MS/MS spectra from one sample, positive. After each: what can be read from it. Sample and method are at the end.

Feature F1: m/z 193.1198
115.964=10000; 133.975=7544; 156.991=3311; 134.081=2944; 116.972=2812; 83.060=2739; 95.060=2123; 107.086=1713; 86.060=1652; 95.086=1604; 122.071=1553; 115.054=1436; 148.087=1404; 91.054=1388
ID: Ion formula probably C10H18NaO2+. This spectrum alone may not be enough to confirm it. Much of the strong signal is not assigned to this ion. Retention time: 5.5 min.

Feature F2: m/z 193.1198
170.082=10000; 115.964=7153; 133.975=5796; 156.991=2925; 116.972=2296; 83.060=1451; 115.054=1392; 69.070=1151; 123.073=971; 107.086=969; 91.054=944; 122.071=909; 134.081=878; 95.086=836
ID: Ion formula probably C10H18NaO2+. Much of the strong signal is not assigned to this ion. Retention time: 6.3 min.

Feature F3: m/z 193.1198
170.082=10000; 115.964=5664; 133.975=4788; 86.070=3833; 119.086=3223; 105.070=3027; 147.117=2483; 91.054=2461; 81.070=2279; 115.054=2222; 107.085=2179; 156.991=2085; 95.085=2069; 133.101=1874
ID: Ion formula probably C10H18NaO2+. Retention time: 7.1 min.

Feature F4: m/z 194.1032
135.044=10000; 58.065=2561 <C3H8N+>; 148.112=1390; 138.993=1381; 107.049=1334; 91.113=1120; 176.107=807; 176.070=595; 95.060=557 <C5H7N2+ loss of C3H5N3O>; 149.060=452
ID: Ion formula probably C8H12N5O+. This spectrum alone may not be enough to confirm it. Retention time: 8.6 min.

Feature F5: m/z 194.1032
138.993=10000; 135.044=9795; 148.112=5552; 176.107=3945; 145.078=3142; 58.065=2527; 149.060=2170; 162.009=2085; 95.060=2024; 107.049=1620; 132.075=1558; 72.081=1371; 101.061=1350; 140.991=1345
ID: Ion formula probably C8H12N5O+. This spectrum alone may not be enough to confirm it. Retention time: 10.2 min.

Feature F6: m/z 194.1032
135.044=10000; 148.112=3245; 74.078=2959; 138.993=2874; 73.075=2581 <C3H9N2+>; 58.065=2076 <C3H8N+>; 176.107=1615; 149.060=1508; 61.059=1254; 145.078=1190; 107.049=1050; 95.060=883 <C5H7N2+ loss of C3H5N3O>; 162.009=817; 176.070=788
ID: Ion formula probably C8H12N5O+. This spectrum alone may not be enough to confirm it. Retention time: 10.7 min.

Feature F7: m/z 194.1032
88.058=10000; 135.044=9556; 106.068=2507; 58.065=2246 <C3H8N+>; 135.066=1581 <C6H7N4+ loss of C2H5NO>; 89.042=1555; 107.049=1172; 100.086=720 <C4H10N3+ loss of C4H2N2O>; 165.057=707; 118.032=593; 176.070=506; 56.050=498 <C3H6N+>; 147.095=484; 102.055=443
ID: Ion formula probably C8H12N5O+. This spectrum alone may not be enough to confirm it. Retention time: 13.3 min.

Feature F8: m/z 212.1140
89.097=10000 <C5H13O+>; 108.081=1654; 154.086=1074; 136.106=1025; 91.054=975; 148.126=894; 126.091=854; 145.078=744; 88.058=717; 135.122=610; 136.076=483; 130.123=422
ID: Ion formula probably C8H14N5O2+. This ion alone may not settle the call. Retention time: 14.5 min.

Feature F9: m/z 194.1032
135.044=10000; 58.065=2365 <C3H8N+>; 107.049=1277; 148.112=805; 176.070=480; 176.107=468; 118.032=437
ID: Ion formula probably C8H12N5O+. This scan alone may not settle the call. Retention time: 15.7 min.

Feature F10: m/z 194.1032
135.044=10000; 58.065=2517 <C3H8N+>; 89.097=1898; 61.075=1658 <C2H9N2+>; 118.032=1558; 107.049=925; 148.112=701; 176.107=514; 56.050=457 <C3H6N+>; 72.071=439
ID: Ion formula probably C8H12N5O+. This spectrum alone may not be enough to confirm it. Retention time: 19.2 min.

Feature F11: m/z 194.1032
135.044=10000; 58.065=2468 <C3H8N+>; 118.032=1586; 89.098=1581; 107.049=1140; 148.112=1034; 61.075=850 <C2H9N2+>; 102.055=615; 56.050=603 <C3H6N+>; 95.060=603 <C5H7N2+ loss of C3H5N3O>; 176.107=603; 149.060=502; 74.060=469 <C3H8NO+>; 148.076=461
ID: Ion formula probably C8H12N5O+. This spectrum alone may not be enough to confirm it. Retention time: 19.7 min.

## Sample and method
Organisms in the study include: Mus musculus, Saccharomyces cerevisiae
MS platform: Q Exactive Plus
Preparation in this study: Q Exactive Plus LC-MS, positive mode full-scan MS1.
Method: positive mode
Dataset: Raw data files for NetID manuscript
